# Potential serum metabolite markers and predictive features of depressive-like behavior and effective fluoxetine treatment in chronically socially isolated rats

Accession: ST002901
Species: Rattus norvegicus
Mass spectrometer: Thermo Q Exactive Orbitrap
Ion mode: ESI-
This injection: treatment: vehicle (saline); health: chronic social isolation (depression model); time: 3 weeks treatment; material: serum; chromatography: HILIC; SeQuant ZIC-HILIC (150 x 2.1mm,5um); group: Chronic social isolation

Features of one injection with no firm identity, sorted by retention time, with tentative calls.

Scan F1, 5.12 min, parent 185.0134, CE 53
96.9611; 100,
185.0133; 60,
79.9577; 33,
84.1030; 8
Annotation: Tentative composition C4H11O4P2-. The spectrum may be mixed.

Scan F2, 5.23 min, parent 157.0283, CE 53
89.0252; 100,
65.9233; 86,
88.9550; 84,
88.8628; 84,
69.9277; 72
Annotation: Reads as inorganic or metal-containing ion.

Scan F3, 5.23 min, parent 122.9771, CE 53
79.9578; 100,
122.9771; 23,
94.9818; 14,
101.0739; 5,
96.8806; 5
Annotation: Reads as inorganic or metal-containing ion.

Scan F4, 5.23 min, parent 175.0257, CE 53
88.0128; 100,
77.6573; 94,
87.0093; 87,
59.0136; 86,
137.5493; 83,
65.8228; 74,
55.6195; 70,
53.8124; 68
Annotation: Tentative composition C6H7O6-. Some main peaks are unassigned, so the spectrum may be mixed.

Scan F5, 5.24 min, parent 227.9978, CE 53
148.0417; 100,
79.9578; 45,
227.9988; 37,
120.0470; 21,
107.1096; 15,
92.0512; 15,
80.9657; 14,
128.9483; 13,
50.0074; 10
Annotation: Losses from the precursor: SO3 to 148.0417. Formula: undetermined. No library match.

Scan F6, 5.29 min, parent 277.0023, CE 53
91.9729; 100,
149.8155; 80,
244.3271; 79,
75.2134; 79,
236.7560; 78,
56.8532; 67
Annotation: Ion formula C9H9O8S-; adduct and structure open. This scan alone may not settle the call. Some main peaks are unassigned, so the spectrum may be mixed.

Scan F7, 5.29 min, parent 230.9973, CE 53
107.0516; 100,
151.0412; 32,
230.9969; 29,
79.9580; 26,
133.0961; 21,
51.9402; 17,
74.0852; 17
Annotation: Ion formula C8H7O6S-; adduct and structure open. This scan alone may not settle the call.

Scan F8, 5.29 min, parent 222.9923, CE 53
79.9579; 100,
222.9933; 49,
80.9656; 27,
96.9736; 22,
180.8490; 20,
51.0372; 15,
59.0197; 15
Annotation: Reads as inorganic or metal-containing ion.

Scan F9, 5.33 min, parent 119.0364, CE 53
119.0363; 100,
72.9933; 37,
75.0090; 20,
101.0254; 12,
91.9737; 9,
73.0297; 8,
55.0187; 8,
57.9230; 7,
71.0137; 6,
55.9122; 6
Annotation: Losses from the precursor: H2O to 101.0254. Formula: undetermined. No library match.

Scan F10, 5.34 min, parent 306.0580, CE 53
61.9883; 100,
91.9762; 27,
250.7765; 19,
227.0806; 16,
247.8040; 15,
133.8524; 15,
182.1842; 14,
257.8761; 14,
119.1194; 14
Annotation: Formula candidates: C7H17NO10P- (score 0.20, explains 23%); C12H11F3NO5- (score 0.09, explains 23%). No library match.

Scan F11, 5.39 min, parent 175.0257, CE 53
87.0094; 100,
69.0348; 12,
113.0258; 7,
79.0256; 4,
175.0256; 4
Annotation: Tentative composition C6H7O6-.
Peak assignments: m/z 175.0256 C6H7O6- precursor; m/z 87.0094 C3H3O3-; m/z 69.0348 C4H5O-

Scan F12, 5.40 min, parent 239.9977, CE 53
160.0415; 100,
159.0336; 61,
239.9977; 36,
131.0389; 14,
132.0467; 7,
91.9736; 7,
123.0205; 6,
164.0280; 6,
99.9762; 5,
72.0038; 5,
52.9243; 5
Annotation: Tentative composition C9H6NO5S-.
Peak assignments: m/z 239.9977 C9H6NO5S- precursor; m/z 160.0415 C9H6NO2-; m/z 159.0336 C9H5NO2-•; m/z 132.0467 C8H6NO-; m/z 131.0389 C8H5NO-•

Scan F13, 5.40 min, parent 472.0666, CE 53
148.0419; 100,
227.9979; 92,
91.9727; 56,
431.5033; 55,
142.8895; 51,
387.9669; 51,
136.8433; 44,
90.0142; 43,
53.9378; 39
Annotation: Reads as inorganic or metal-containing ion.

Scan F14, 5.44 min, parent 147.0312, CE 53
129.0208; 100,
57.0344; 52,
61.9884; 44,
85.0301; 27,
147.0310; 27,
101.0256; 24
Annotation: Losses from the precursor: H2O to 129.0208, CH2O2 to 101.0256. Formula: undetermined. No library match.

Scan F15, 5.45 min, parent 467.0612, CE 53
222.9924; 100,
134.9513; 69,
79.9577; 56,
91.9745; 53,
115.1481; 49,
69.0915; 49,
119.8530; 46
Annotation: Reads as inorganic or metal-containing ion. This scan alone may not settle the call.

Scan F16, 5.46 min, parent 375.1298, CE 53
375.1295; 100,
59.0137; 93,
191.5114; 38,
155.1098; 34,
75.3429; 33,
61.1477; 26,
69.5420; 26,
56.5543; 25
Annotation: Tentative composition C16H23O10-. This scan alone may not settle the call.

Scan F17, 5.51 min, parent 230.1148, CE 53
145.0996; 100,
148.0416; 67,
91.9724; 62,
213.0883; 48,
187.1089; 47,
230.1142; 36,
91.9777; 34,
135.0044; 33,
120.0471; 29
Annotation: Tentatively N-acetylhomocitrulline, CC(=O)NC(CCCCNC(N)=O)C(=O)O (C9H17N3O4, [M-H]-).
Possible structures for C9H17N3O4 [M-H]- (probability): 0.65 N-acetylhomocitrulline, CC(=O)NC(CCCCNC(N)=O)C(=O)O; 0.35 none of these
Peak assignments: m/z 230.1142 C9H16N3O4- precursor; m/z 213.0883 C9H13N2O4-; m/z 187.1089 C8H15N2O3-; m/z 148.0416 C8H6NO2-; m/z 145.0996 C6H13N2O2-

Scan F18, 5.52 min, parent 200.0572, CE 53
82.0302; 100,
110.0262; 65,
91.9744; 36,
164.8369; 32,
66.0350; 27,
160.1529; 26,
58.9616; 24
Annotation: Formula: undetermined. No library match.

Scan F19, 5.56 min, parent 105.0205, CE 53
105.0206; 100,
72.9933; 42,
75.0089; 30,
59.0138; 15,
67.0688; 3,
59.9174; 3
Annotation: Formula: undetermined. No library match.
